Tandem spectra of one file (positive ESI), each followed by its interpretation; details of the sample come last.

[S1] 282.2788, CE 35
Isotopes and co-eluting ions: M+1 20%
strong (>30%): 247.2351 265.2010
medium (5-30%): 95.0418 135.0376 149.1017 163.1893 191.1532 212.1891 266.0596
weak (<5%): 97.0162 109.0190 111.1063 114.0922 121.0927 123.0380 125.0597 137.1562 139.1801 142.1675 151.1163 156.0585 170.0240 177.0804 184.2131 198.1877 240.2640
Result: Ion formula probably C18H36NO+. Much of the strong signal is not assigned to this ion. It comes off at 98.5 min.

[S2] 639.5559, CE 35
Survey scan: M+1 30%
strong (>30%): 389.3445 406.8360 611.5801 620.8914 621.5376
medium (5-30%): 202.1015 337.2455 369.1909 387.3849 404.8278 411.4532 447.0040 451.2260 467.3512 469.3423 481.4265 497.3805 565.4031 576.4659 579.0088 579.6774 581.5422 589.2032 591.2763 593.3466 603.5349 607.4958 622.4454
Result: Ion formula probably C39H75O6+. Much of the strong signal is not assigned to this ion. It comes off at 98.5 min.

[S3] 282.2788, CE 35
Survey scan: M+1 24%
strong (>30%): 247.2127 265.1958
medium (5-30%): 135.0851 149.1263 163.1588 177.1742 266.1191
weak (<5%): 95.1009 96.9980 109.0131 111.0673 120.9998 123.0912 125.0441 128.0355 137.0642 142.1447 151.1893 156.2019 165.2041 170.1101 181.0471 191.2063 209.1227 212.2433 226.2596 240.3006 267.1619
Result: Ion formula probably C18H36NO+. A better scan would help confirm this. Much of the strong signal is not assigned to this ion. It comes off at 98.6 min.

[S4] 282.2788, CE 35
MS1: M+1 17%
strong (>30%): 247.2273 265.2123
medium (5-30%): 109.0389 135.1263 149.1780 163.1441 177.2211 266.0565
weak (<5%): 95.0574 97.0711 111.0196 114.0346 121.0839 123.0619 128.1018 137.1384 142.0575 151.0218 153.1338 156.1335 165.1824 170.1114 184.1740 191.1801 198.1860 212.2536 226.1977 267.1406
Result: Ion formula probably C18H36NO+. A better scan would help confirm this. Much of the strong signal is not assigned to this ion. It comes off at 98.7 min.

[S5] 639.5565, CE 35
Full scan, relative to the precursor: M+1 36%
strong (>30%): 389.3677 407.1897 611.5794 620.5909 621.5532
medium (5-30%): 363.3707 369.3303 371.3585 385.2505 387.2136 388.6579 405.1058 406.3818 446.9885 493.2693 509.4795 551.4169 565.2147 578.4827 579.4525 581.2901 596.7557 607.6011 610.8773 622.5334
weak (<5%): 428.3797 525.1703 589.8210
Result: Ion formula probably C39H75O6+. Much of the strong signal is not assigned to this ion. It comes off at 98.6 min.

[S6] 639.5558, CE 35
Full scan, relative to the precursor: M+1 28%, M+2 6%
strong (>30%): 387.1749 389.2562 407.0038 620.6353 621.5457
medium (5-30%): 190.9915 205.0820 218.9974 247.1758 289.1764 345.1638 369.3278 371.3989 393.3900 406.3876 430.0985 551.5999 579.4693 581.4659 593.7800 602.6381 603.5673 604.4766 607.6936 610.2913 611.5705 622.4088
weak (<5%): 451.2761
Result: Ion formula probably C39H75O6+. Much of the strong signal is not assigned to this ion. It comes off at 96.9 min.

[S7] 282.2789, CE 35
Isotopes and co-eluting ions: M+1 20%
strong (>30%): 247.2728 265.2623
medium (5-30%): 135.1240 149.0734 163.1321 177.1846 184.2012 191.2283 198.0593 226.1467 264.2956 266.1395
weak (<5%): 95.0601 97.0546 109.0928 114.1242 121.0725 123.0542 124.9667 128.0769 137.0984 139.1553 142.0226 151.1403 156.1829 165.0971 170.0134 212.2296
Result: Ion formula probably C18H36NO+. Much of the strong signal is not assigned to this ion. It comes off at 98.5 min.

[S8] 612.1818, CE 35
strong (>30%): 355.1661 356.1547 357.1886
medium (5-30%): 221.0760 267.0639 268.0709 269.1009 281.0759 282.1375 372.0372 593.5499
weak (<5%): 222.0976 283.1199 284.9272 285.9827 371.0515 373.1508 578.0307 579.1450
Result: Ranked ion formulas (unconfirmed): C29H30N3O12+, score 0.12. The spectrum may be mixed. It comes off at 97.9 min.

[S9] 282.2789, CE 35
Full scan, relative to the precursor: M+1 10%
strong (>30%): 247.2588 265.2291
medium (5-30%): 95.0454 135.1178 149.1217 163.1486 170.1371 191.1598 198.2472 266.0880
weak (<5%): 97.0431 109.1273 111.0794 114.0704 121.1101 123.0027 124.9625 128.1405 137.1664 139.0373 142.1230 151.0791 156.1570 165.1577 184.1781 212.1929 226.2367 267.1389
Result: The ion is C18H36NO+. A better scan would help confirm this. Much of the strong signal is not assigned to this ion. It comes off at 98.7 min.

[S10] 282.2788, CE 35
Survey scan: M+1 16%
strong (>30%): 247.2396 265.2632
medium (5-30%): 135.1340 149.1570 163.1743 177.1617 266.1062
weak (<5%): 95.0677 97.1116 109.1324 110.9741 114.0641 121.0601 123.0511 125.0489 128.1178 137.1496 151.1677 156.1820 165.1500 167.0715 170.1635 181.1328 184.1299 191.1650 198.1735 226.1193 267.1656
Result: Ion formula probably C18H36NO+. Much of the strong signal is not assigned to this ion. It comes off at 98.6 min.

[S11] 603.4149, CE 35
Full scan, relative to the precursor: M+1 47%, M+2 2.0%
strong (>30%): 409.3469 [C29H45O+ loss of C9H10N2O3]
medium (5-30%): 584.5582
weak (<5%): 585.5540
Result: Ion formula probably C38H55N2O4+. Estimated probability 0.62. It comes off at 97.3 min.
Structure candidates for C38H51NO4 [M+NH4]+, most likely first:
25% Myrophine, CCCCCCCCCCCCCC(=O)OC1C=CC2C3Cc4ccc(OCc5ccccc5)c5c4C2(CCN3C)C1O5
75% none of these

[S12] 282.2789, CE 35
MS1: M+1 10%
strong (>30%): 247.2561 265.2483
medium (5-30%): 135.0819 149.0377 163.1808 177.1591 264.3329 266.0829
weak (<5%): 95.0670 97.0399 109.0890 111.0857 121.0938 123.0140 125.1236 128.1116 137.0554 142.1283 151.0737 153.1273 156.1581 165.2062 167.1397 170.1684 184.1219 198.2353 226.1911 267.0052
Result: Ion formula probably C18H36NO+. It comes off at 98.8 min.

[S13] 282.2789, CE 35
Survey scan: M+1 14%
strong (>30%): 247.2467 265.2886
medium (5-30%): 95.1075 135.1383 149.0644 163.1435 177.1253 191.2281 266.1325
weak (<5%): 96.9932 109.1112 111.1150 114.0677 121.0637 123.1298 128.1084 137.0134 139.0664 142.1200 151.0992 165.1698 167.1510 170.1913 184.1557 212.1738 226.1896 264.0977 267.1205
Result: Ion formula probably C18H36NO+. Much of the strong signal is not assigned to this ion. It comes off at 98.8 min.

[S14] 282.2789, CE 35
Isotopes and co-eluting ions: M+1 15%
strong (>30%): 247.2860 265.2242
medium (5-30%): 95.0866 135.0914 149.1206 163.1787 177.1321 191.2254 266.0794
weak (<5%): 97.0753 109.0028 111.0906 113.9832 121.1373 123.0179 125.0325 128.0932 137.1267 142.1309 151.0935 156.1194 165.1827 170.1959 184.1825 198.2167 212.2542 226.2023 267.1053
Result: Ion formula probably C18H36NO+. Much of the strong signal is not assigned to this ion. It comes off at 98.7 min.

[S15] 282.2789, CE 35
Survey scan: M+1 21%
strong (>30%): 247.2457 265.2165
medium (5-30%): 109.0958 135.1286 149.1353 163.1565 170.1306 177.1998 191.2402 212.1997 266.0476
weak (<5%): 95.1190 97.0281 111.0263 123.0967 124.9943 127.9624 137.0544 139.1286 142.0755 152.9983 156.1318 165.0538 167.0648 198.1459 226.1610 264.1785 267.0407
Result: Ion formula probably C18H36NO+. Much of the strong signal is not assigned to this ion. It comes off at 98.6 min.

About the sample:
Listed for the study as a whole: Petroselinum crispum, blank sample
Mass spectrometer: LTQ-FT (Thermo Fisher Scientific)
This injection: tissue: root; treatment: cultivation shelf grown, 34S labeled; cultivar: Paramount
Study: LC-MS analysis of parsley
